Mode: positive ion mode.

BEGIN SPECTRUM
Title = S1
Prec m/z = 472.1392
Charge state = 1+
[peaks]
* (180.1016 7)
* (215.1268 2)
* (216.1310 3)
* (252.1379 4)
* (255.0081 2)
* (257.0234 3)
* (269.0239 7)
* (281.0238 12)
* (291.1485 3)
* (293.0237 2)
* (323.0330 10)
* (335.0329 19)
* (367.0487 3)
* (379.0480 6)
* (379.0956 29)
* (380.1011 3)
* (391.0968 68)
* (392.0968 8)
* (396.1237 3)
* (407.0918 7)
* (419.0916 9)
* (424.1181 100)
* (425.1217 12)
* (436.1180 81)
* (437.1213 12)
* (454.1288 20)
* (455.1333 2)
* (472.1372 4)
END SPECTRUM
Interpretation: Mass differences fit H2O to 454.1288, 2 H2O to 436.1180. Formula: undetermined. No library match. Eluted at 248 s.

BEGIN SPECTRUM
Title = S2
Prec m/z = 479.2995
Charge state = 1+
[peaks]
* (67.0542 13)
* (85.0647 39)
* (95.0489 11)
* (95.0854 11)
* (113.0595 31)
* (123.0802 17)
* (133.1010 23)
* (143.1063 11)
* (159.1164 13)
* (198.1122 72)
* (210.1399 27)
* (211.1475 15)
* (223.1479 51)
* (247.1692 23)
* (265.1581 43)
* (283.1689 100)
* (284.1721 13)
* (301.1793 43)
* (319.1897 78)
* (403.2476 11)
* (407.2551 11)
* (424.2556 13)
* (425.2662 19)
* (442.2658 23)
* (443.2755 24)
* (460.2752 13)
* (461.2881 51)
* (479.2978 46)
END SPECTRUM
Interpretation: Ion C27H43O7+, likely [M+H]+ of C27H42O7; structure open. Class: Steroids and steroid derivatives. Estimated probability 0.95. Eluted at 243 s.
Peak assignments: 479.2978: C27H43O7+ (precursor); 461.2881: C27H41O6+ loss of H2O; 403.2476: C24H35O5+ loss of C3H8O2; 319.1897: C19H27O4+; 301.1793: C19H25O3+; 247.1692: C16H23O2+; 223.1479: C17H19+; 211.1475: C16H19+; 210.1399: C16H18+•; 159.1164: C12H15+; 143.1063: C8H15O2+; 133.1010: C10H13+; 123.0802: C8H11O+; 113.0595: C6H9O2+; 95.0854: C7H11+; 95.0489: C6H7O+; 85.0647: C5H9O+; 67.0542: C5H7+

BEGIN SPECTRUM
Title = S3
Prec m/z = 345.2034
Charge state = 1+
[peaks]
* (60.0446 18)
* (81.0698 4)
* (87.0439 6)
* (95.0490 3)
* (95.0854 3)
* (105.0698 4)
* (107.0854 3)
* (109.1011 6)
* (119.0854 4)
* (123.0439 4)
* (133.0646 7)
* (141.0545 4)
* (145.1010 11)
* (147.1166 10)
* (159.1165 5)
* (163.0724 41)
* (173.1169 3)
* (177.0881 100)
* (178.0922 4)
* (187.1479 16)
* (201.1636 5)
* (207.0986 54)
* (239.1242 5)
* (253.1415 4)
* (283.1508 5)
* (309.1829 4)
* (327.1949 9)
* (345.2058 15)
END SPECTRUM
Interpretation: Fragments with one fitting formula: 147.1166 C11H15+, 145.1010 C11H13+, 109.1011 C8H13+, 87.0439 C4H7O2+, 60.0446 C2H6NO+. Formula: undetermined. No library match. Eluted at 242 s.

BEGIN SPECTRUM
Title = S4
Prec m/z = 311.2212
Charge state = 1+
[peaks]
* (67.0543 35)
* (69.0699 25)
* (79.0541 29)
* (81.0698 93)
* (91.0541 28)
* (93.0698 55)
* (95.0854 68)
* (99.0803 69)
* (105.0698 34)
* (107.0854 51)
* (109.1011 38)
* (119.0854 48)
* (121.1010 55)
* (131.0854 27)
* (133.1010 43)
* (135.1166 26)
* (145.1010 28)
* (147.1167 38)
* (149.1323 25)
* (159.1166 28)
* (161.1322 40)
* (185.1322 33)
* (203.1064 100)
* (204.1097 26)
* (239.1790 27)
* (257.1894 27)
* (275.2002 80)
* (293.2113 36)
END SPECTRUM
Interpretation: Mass differences fit H2O to 293.2113, 2 H2O to 275.2002, 3 H2O to 257.1894. Tentative formulas, best first: C18H31O4+, score 0.94. If C18H31O4+: peaks explained: 293.2113 C18H29O3+, 275.2002 C18H27O2+, 257.1894 C18H25O+, 239.1790 C18H23+, 161.1322 C12H17+, 159.1166 C12H15+, 149.1323 C11H17+, 147.1167 C11H15+, 145.1010 C11H13+, 135.1166 C10H15+, 133.1010 C10H13+, 131.0854 C10H11+, 121.1010 C9H13+, 119.0854 C9H11+, 109.1011 C8H13+, 107.0854 C8H11+, 105.0698 C8H9+, 99.0803 C6H11O+, 95.0854 C7H11+, 93.0698 C7H9+, 91.0541 C7H7+, 81.0698 C6H9+, 79.0541 C6H7+, 69.0699 C5H9+, 67.0543 C5H7+. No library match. Eluted at 244 s.

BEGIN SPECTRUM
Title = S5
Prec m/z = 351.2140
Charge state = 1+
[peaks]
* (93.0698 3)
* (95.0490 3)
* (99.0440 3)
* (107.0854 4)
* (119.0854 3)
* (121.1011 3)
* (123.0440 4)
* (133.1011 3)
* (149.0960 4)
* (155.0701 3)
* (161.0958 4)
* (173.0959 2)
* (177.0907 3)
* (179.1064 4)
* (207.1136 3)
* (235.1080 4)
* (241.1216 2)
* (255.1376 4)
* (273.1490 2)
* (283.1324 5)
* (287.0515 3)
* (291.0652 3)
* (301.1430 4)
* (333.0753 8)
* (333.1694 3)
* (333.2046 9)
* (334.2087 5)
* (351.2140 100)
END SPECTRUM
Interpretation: Composition C18H32NaO5+; not identified further. A better scan would help confirm this. Eluted at 245 s.

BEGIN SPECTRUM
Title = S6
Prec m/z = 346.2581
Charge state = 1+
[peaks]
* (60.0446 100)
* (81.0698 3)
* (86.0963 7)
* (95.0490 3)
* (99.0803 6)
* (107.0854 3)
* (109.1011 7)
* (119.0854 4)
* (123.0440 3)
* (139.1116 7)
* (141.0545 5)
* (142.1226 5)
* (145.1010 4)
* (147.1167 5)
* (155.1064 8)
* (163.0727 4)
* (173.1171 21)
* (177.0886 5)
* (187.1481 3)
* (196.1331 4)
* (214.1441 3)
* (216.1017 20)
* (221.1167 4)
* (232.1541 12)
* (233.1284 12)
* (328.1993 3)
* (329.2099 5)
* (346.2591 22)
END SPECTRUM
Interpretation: Best ion formula, uncertain: C18H36NO5+. Estimated probability 0.56. Eluted at 245 s.
Peak assignments: 346.2591: C18H36NO5+ (precursor); 232.1541: C11H22NO4+; 173.1171: C9H17O3+; 155.1064: C9H15O2+; 147.1167: C11H15+; 142.1226: C8H16NO+; 141.0545: C7H9O3+; 139.1116: C9H15O+; 109.1011: C8H13+; 99.0803: C6H11O+; 86.0963: C5H12N+; 60.0446: C2H6NO+

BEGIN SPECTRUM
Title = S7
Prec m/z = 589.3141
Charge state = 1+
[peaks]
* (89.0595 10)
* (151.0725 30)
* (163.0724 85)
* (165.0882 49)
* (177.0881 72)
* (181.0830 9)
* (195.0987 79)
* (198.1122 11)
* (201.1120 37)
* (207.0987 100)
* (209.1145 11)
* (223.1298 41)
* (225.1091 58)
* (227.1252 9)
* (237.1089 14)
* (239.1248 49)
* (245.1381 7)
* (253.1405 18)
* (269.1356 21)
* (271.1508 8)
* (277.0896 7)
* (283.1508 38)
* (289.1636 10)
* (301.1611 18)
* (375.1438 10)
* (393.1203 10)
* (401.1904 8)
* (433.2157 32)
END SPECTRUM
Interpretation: Fragments with one fitting formula: 89.0595 C4H9O2+. Formula: undetermined. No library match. Eluted at 244 s.

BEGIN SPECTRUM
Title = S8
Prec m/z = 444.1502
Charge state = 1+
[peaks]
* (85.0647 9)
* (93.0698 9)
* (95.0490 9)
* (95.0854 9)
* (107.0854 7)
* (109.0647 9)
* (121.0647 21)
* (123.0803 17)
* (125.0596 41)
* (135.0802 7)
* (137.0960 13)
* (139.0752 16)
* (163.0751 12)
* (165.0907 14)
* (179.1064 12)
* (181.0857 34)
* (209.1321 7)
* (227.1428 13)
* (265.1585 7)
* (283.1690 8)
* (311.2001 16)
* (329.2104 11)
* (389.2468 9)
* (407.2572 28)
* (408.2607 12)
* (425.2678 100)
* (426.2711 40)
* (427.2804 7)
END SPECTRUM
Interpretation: Best ion formula, uncertain: C20H30NO6S2+. Another ion of the same compound would help confirm this. Eluted at 247 s.

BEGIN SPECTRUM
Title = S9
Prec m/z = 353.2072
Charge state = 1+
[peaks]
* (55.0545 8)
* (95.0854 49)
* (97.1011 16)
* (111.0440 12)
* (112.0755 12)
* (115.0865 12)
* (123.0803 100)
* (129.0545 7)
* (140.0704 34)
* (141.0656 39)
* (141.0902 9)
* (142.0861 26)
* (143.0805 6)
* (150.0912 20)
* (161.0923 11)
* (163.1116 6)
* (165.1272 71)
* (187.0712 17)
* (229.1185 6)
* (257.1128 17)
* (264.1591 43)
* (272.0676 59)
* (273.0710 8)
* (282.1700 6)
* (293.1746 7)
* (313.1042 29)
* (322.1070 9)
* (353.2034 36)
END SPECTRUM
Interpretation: Best ion formula, uncertain: C18H29N2O5+. A better scan would help confirm this. Estimated probability 0.87. Eluted at 243 s.
Peak assignments: 353.2034: C18H29N2O5+ (precursor); 293.1746: C17H25O4+ loss of CH4N2O; 282.1700: C15H24NO4+ loss of C3H5NO; 264.1591: C15H22NO3+ loss of C3H7NO2; 257.1128: C11H17N2O5+ loss of C7H12; 229.1185: C10H17N2O4+; 187.0712: C7H11N2O4+; 165.1272: C11H17O+; 163.1116: C11H15O+; 161.0923: C6H13N2O3+; 150.0912: C9H12NO+; 143.0805: C6H11N2O2+; 142.0861: C7H12NO2+; 141.0902: C8H13O2+; 141.0656: C6H9N2O2+; 140.0704: C7H10NO2+; 129.0545: C6H9O3+; 123.0803: C8H11O+; 115.0865: C5H11N2O+; 112.0755: C6H10NO+; 111.0440: C6H7O2+; 97.1011: C7H13+; 95.0854: C7H11+; 55.0545: C4H7+

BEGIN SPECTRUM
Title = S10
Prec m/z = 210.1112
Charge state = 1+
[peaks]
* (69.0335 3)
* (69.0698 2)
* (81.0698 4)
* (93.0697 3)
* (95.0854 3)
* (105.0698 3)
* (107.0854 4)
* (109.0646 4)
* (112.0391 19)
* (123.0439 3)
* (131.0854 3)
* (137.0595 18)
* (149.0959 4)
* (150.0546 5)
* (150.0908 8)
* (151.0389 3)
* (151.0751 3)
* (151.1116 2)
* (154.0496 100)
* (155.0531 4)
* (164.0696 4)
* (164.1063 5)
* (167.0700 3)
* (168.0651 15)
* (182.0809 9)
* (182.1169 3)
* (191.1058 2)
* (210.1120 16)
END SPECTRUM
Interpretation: Ion C11H16NO3+, likely [M+H]+ of C11H15NO3; structure open. Estimated probability 0.90. Eluted at 244 s.
Peak assignments: 210.1120: C11H16NO3+ (precursor); 182.0809: C9H12NO3+ loss of C2H4; 168.0651: C8H10NO3+ loss of C3H6; 164.1063: C10H14NO+ loss of CH2O2; 164.0696: C9H10NO2+ loss of C2H6O; 154.0496: C7H8NO3+ loss of C4H8; 150.0908: C9H12NO+ loss of C2H4O2; 150.0546: C8H8NO2+ loss of C3H8O; 137.0595: C8H9O2+ loss of C3H7NO; 112.0391: C5H6NO2+ loss of C6H10O

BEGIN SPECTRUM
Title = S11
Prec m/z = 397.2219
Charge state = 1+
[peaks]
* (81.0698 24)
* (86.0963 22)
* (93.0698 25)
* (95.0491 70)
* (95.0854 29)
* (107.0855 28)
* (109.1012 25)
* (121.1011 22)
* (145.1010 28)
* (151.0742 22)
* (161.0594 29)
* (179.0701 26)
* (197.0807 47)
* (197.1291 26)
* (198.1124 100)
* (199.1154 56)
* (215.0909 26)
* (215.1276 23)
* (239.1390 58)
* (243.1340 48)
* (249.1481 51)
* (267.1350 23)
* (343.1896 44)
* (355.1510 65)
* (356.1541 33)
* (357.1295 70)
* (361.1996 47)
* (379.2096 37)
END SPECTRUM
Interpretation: The ion at 199.1154 would be the monomer if this is a proton-bound dimer. Mass differences fit 3 H2O to 343.1896. Fragments with one fitting formula: 145.1010 C11H13+, 121.1011 C9H13+, 109.1012 C8H13+, 107.0855 C8H11+, 95.0854 C7H11+, 95.0491 C6H7O+, 93.0698 C7H9+, 86.0963 C5H12N+, 81.0698 C6H9+. Commonly read as 86.0963 (leucine or isoleucine immonium), though other structures fit. Formula: undetermined. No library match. Eluted at 243 s.

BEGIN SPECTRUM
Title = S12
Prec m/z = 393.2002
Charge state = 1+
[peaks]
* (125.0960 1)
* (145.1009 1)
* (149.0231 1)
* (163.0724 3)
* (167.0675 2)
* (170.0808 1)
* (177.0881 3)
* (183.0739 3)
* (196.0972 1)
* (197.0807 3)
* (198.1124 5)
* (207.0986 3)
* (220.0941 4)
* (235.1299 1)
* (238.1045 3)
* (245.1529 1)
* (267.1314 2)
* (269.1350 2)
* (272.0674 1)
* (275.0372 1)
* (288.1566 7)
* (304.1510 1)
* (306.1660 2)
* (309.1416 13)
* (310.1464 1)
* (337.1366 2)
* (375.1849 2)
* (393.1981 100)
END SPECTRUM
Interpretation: Fragments with one fitting formula: 170.0808 C8H12NO3+, 145.1009 C11H13+, 125.0960 C8H13O+. Formula: undetermined. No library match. Eluted at 242 s.

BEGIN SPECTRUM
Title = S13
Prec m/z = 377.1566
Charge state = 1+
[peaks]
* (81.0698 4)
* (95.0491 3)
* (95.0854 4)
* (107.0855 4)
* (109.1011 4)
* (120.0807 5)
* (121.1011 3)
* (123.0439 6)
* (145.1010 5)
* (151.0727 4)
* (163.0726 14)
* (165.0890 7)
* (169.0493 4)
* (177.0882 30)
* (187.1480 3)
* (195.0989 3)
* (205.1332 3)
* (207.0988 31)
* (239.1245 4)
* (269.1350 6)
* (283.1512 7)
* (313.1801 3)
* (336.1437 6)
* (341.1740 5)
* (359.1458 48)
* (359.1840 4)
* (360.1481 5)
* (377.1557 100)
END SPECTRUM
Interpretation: Ion C18H26NaO7+, likely [M+Na]+ of C18H26O7; structure open. Estimated probability 0.80. Eluted at 245 s.
Peak assignments: 377.1557: C18H26NaO7+ (precursor); 359.1458: C18H24NaO6+ loss of H2O; 269.1350: C12H22NaO5+; 239.1245: C11H20NaO4+; 207.0988: C10H16NaO3+; 195.0989: C9H16NaO3+; 187.1480: C14H19+; 177.0882: C9H14NaO2+; 169.0493: C8H9O4+; 165.0890: C8H14NaO2+; 163.0726: C8H12NaO2+; 151.0727: C7H12NaO2+; 145.1010: C11H13+; 123.0439: C7H7O2+; 121.1011: C9H13+; 109.1011: C8H13+; 107.0855: C8H11+; 95.0854: C7H11+; 95.0491: C6H7O+; 81.0698: C6H9+

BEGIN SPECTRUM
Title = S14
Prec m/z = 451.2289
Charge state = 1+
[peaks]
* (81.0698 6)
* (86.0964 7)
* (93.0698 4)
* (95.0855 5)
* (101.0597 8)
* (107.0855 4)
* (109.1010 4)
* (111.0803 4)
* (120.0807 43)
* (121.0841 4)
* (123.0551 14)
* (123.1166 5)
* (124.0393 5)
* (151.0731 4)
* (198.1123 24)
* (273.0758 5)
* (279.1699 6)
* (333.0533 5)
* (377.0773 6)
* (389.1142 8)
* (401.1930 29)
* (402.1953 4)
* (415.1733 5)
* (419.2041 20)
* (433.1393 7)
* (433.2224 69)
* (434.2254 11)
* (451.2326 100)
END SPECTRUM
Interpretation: Fragments with one fitting formula: 124.0393 C6H6NO2+, 123.1166 C9H15+, 123.0551 C6H7N2O+, 120.0807 C8H10N+, 111.0803 C7H11O+, 109.1010 C8H13+, 107.0855 C8H11+, 101.0597 C5H9O2+, 95.0855 C7H11+, 93.0698 C7H9+, 86.0964 C5H12N+, 81.0698 C6H9+. Commonly read as 120.0807 (phenylalanine immonium), though other structures fit. Formula: undetermined. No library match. Eluted at 242 s.

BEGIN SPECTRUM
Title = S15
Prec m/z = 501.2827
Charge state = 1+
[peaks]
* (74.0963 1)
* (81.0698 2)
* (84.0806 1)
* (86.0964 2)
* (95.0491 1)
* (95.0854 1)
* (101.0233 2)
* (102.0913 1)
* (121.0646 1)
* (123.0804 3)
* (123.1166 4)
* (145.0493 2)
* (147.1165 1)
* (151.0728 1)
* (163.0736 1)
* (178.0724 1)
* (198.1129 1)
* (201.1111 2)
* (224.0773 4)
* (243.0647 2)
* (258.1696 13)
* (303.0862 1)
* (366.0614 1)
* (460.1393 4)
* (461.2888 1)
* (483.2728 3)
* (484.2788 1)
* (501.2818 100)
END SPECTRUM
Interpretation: Mass differences fit H2O to 483.2728. Fragments with one fitting formula: 147.1165 C11H15+, 145.0493 C6H9O4+, 123.1166 C9H15+, 123.0804 C8H11O+, 121.0646 C8H9O+, 102.0913 C5H12NO+, 101.0233 C4H5O3+, 95.0854 C7H11+, 95.0491 C6H7O+, 86.0964 C5H12N+, 84.0806 C5H10N+, 81.0698 C6H9+, 74.0963 C4H12N+. Commonly read as 86.0964 (leucine or isoleucine immonium), though other structures fit. Formula: undetermined. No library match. Eluted at 247 s.

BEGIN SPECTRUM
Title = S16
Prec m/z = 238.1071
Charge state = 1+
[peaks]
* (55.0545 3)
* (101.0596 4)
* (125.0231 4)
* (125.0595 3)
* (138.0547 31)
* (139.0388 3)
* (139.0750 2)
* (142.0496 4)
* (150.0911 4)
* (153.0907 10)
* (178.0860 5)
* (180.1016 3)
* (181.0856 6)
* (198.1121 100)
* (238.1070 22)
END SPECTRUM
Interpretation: Ion C12H16NO4+, likely [M]+ of C12H16NO4; structure open. Estimated probability 0.77. Eluted at 246 s.
Peak assignments: 238.1070: C12H16NO4+ (precursor); 181.0856: C10H13O3+ loss of C2H3NO; 178.0860: C10H12NO2+ loss of C2H4O2; 153.0907: C9H13O2+ loss of C3H3NO2; 138.0547: C7H8NO2+; 125.0231: C6H5O3+; 101.0596: C5H9O2+
Candidates for C12H16NO4 [M]+, with the chance of each: COC(=O)c1ccc[n+](CCCCC(=O)O)c1 (in silico): 0.12; other: 0.88

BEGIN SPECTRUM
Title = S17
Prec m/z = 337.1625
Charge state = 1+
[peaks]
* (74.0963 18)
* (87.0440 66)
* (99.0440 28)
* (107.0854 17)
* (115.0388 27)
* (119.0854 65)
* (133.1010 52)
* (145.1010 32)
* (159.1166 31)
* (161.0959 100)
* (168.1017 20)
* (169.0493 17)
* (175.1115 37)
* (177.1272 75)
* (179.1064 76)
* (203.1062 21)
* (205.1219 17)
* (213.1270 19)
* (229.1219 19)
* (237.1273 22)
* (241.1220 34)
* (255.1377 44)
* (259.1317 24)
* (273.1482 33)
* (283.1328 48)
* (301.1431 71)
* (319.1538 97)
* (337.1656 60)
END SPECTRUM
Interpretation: Ion C18H25O6+, likely [M+H]+ of C18H24O6; structure open. Estimated probability 0.74. Eluted at 245 s.
Peak assignments: 337.1656: C18H25O6+ (precursor); 319.1538: C18H23O5+ loss of H2O; 301.1431: C18H21O4+ loss of 2 H2O; 283.1328: C18H19O3+ loss of 3 H2O; 273.1482: C17H21O3+ loss of CH2O2 + H2O; 259.1317: C16H19O3+ loss of C2H6O3; 255.1377: C17H19O2+ loss of CH6O4; 241.1220: C16H17O2+ loss of C2H8O4; 237.1273: C17H17O+; 229.1219: C15H17O2+; 213.1270: C15H17O+; 205.1219: C13H17O2+; 203.1062: C13H15O2+; 179.1064: C11H15O2+; 177.1272: C12H17O+; 175.1115: C12H15O+; 169.0493: C8H9O4+; 161.0959: C11H13O+; 159.1166: C12H15+; 145.1010: C11H13+; 133.1010: C10H13+; 119.0854: C9H11+; 115.0388: C5H7O3+; 107.0854: C8H11+; 99.0440: C5H7O2+; 87.0440: C4H7O2+
Candidates for C18H24O6 [M+H]+, with the chance of each: Dihydrotetrodecamycin, CC1OC(=O)C2=C1OC1C(O)C3(O)CCCCC3C(C)(C2=O)C1C: 0.05; CC(CCC(=O)O)C1=CCC2(C)OC3=C(CC12)C(=O)C(O)CC3O (in silico): 0.03; other: 0.92

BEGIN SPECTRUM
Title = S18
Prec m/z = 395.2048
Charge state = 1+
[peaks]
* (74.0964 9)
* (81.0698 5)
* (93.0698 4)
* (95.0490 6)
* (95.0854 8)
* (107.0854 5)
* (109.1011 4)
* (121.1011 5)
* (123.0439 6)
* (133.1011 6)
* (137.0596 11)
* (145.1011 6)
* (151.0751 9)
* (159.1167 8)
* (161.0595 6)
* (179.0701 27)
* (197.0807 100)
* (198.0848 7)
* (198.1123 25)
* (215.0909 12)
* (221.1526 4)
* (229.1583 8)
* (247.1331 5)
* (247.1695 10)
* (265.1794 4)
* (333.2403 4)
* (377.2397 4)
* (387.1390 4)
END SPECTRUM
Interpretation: Ion C21H31O7+, likely [M+H]+ of C21H30O7; structure open. A better scan would help confirm this. Estimated probability 0.80. Eluted at 248 s.
Peak assignments: 265.1794: C16H25O3+; 247.1695: C16H23O2+; 247.1331: C15H19O3+; 229.1583: C16H21O+; 221.1526: C14H21O2+; 215.0909: C10H15O5+; 197.0807: C10H13O4+; 179.0701: C10H11O3+; 161.0595: C10H9O2+; 159.1167: C12H15+; 151.0751: C9H11O2+; 145.1011: C11H13+; 137.0596: C8H9O2+; 133.1011: C10H13+; 123.0439: C7H7O2+; 121.1011: C9H13+; 109.1011: C8H13+; 107.0854: C8H11+; 95.0854: C7H11+; 95.0490: C6H7O+; 93.0698: C7H9+; 81.0698: C6H9+
Candidates for C21H30O7 [M+H]+, with the chance of each: Emerone C, Cc1oc(=O)c2c(c1C)OC1(C)C(C2)C(C)C(C)(O)OC1C(O)C(=O)C(C)C: 0.28; other: 0.72

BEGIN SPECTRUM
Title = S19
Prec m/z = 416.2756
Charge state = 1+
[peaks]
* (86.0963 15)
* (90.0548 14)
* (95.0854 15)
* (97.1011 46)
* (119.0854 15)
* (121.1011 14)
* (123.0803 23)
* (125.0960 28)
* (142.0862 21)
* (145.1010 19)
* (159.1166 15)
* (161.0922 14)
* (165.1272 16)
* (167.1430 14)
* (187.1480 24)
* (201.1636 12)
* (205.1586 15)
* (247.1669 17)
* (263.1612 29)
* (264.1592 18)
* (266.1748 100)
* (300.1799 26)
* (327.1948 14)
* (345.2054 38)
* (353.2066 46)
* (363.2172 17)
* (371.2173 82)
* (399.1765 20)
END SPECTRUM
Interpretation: Mass differences fit C2H7N to 371.2173. Fragments with one fitting formula: 167.1430 C11H19O+, 165.1272 C11H17O+, 161.0922 C6H13N2O3+, 159.1166 C12H15+, 145.1010 C11H13+, 142.0862 C7H12NO2+, 125.0960 C8H13O+, 123.0803 C8H11O+, 121.1011 C9H13+, 119.0854 C9H11+, 97.1011 C7H13+, 95.0854 C7H11+, 90.0548 C3H8NO2+, 86.0963 C5H12N+. Formula: undetermined. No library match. Eluted at 242 s.

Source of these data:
Instrument: Q Exactive
Preparation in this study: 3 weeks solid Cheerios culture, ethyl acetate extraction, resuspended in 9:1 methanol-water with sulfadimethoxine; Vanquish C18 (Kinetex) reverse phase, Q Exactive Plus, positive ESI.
Run type: pooled QC
Method: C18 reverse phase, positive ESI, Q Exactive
Data set: Chemical and Genetic Fungal Diversity
Accession: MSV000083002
